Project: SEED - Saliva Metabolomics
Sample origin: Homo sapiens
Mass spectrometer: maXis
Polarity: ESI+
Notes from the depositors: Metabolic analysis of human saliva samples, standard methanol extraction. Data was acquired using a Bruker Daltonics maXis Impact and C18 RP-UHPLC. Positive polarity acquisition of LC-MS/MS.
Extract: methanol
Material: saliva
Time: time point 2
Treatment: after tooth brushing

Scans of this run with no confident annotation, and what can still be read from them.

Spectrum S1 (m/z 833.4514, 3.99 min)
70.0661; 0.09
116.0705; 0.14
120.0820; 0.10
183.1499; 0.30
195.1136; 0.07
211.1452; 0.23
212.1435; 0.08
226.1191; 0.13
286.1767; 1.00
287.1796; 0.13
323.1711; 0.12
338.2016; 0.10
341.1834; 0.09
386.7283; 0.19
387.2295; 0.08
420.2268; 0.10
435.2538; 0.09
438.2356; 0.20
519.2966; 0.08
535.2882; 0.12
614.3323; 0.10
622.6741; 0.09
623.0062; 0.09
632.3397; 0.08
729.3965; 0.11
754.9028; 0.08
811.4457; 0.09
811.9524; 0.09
Low-mass fragments fit 120.0820 C8H10N+, 116.0705 C5H10NO2+, 70.0661 C4H8N+.

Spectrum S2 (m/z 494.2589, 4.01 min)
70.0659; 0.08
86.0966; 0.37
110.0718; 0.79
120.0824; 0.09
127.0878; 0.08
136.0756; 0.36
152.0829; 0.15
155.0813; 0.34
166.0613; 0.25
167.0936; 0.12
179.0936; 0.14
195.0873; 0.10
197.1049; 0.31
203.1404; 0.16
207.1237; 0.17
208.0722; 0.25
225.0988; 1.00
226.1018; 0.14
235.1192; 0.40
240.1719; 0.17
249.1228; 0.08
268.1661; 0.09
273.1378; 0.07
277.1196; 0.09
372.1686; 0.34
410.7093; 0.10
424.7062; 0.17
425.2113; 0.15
Low-mass fragments fit 127.0878 C6H11N2O+, 86.0966 C5H12N+, 70.0659 C4H8N+.

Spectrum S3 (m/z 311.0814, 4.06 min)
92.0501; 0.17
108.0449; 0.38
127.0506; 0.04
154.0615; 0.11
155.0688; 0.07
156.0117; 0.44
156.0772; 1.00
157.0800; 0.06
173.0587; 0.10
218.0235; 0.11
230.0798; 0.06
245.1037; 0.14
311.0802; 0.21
Peaks explained: 156.0772 C6H10N3O2+, 156.0117 C6H6NO2S+, 108.0449 C6H6NO+. [M+H]+ of C12H14N4O4S, probably Sulfadimethoxine, COc1cc(NS(=O)(=O)c2ccc(N)cc2)nc(OC)n1. Likely class: Benzene and substituted derivatives. Estimated probability 0.79.
Chance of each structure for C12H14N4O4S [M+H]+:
- 0.79 Sulfadimethoxine, COc1cc(NS(=O)(=O)c2ccc(N)cc2)nc(OC)n1
- 0.09 sulphamoprine, COc1cc(OC)nc(NS(=O)(=O)c2ccc(N)cc2)n1
- 0.05 Sulfadoxine, COc1ncnc(NS(=O)(=O)c2ccc(N)cc2)c1OC
- 0.07 something else

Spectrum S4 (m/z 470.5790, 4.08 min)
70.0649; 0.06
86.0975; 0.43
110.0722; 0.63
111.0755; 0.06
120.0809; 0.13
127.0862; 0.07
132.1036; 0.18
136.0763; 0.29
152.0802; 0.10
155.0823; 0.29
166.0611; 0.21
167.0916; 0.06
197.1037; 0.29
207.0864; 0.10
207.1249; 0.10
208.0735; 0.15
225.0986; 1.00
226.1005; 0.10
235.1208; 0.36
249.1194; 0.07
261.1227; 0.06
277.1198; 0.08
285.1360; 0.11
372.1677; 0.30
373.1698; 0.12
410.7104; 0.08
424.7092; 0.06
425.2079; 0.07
Low-mass fragments fit 120.0809 C8H10N+, 86.0975 C5H12N+, 70.0649 C4H8N+.

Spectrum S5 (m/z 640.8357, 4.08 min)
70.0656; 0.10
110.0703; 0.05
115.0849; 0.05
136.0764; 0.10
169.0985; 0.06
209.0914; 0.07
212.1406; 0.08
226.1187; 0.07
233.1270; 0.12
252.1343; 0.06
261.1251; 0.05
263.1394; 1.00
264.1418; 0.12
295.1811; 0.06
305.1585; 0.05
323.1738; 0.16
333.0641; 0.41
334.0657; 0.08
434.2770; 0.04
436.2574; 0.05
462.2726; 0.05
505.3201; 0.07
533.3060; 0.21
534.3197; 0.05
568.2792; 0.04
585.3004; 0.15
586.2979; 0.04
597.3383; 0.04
Low-mass fragments fit 136.0764 C8H10NO+, 70.0656 C4H8N+.

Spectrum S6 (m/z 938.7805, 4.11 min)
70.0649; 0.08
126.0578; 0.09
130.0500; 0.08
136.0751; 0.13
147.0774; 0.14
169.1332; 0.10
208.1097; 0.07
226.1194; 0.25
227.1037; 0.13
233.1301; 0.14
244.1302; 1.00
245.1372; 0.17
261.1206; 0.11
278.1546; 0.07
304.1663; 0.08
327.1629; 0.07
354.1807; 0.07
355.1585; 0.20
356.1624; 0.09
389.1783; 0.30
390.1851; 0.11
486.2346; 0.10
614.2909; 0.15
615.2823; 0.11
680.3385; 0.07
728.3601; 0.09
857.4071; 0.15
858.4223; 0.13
Low-mass fragments fit 130.0500 C5H8NO3+, 70.0649 C4H8N+.

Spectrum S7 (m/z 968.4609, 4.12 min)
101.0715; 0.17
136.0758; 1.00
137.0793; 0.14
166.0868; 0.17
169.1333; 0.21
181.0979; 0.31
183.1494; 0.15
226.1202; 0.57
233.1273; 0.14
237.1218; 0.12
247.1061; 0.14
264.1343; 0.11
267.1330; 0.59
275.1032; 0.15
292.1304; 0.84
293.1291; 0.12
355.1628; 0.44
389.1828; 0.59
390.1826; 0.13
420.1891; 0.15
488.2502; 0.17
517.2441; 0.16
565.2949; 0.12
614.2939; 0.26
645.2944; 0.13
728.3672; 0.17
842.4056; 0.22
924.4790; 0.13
Low-mass fragments fit 101.0715 C4H9N2O+.

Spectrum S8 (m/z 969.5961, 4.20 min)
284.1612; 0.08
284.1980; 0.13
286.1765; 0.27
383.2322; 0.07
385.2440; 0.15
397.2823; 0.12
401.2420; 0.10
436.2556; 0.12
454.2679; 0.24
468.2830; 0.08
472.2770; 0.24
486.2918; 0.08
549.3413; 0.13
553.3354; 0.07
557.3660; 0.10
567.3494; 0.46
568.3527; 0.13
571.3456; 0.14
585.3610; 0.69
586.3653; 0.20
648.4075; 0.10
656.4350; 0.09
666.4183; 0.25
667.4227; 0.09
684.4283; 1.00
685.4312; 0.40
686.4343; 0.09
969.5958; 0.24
Peaks explained: 286.1765 C13H24N3O4+, 284.1980 C14H26N3O3+. Best ion formula, uncertain: C45H81N10O13+. Estimated probability 0.55.
